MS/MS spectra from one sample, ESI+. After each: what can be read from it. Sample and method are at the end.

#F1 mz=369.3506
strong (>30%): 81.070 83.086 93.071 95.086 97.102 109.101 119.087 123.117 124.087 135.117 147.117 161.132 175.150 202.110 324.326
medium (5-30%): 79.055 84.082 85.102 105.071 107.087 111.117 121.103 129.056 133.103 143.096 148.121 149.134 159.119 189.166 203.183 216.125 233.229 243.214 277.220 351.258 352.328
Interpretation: Low-mass fragments fit 161.132 C12H17+, 147.117 C11H15+, 111.117 C8H15+, 109.101 C8H13+, 105.071 C8H9+, 95.086 C7H11+, 85.102 C6H13+, 84.082 C5H10N+, 83.086 C6H11+, 81.070 C6H9+, 79.055 C6H7+. No formula scored well. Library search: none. Observed at 290 s.

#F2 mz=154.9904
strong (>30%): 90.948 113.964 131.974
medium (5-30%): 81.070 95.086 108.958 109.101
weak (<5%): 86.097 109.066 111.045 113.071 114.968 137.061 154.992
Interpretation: Likely iron adduct ion: FeC4H7N2O+. (p = 0.92). Observed at 291 s.

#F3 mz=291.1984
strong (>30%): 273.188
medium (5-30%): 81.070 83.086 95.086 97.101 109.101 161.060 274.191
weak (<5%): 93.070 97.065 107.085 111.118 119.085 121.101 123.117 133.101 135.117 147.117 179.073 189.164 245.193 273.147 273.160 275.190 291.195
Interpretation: Mass differences fit H2O to 273.188. Tentative formulas, best first: C15H31O3S+ (72% of fragment height). If right, neutral C15H30O3S, [M+H]+. Assuming C15H31O3S+: main product ions: 273.188 C15H29O2S+, 245.193 C14H29OS+, 109.101 C8H13+, 97.101 C7H13+, 95.086 C7H11+, 83.086 C6H11+, 81.070 C6H9+. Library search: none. Observed at 291 s.

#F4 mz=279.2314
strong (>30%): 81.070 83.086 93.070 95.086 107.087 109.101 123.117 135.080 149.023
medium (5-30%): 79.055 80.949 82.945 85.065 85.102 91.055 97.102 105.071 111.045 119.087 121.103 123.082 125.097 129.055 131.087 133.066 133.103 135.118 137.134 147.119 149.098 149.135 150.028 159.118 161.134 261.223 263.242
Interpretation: Ion formula C18H31O2+; adduct and structure open. A better scan would help confirm this. (p = 0.98). Observed at 291 s.
Assigned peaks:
79.055 C6H7+
81.070 C6H9+
83.086 C6H11+
85.065 C5H9O+
85.102 C6H13+
91.055 C7H7+
93.070 C7H9+
95.086 C7H11+
109.101 C8H13+
111.045 C6H7O2+
119.087 C9H11+
135.080 C9H11O+

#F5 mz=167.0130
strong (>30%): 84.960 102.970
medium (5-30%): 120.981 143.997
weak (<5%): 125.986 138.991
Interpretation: Likely inorganic or metal-containing ion. (p = 0.80). Observed at 290 s.

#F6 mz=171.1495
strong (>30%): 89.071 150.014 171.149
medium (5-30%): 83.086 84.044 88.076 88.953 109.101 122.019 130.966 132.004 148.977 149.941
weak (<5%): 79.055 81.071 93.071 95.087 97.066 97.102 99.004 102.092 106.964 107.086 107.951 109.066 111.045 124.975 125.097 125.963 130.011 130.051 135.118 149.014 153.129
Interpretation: Tentative composition C9H19N2O+. This spectrum alone may not be enough to confirm it. Observed at 291 s.

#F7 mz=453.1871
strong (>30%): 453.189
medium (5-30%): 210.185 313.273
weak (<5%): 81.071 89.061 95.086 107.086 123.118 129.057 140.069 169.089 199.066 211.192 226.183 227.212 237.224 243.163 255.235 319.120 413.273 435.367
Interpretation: Tentative composition C24H30NaO7+. This ion alone may not settle the call. Observed at 292 s.

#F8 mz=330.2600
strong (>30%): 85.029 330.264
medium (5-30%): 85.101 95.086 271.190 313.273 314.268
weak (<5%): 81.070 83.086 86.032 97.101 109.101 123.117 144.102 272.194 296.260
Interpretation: Low-mass fragments fit 95.086 C7H11+, 85.101 C6H13+, 85.029 C4H5O2+. No formula scored well. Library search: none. Observed at 288 s.

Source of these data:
Organisms in the study include: Homo sapiens, Propionibacterium acnes
MS platform: Q Exactive
Preparation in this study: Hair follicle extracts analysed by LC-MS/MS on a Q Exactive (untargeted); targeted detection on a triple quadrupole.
Material: hair follicle extract
Data set: hair follicles propimycin detection
Tags: skin, hair follicles, antibiotics, propimycin, cyclic peptide
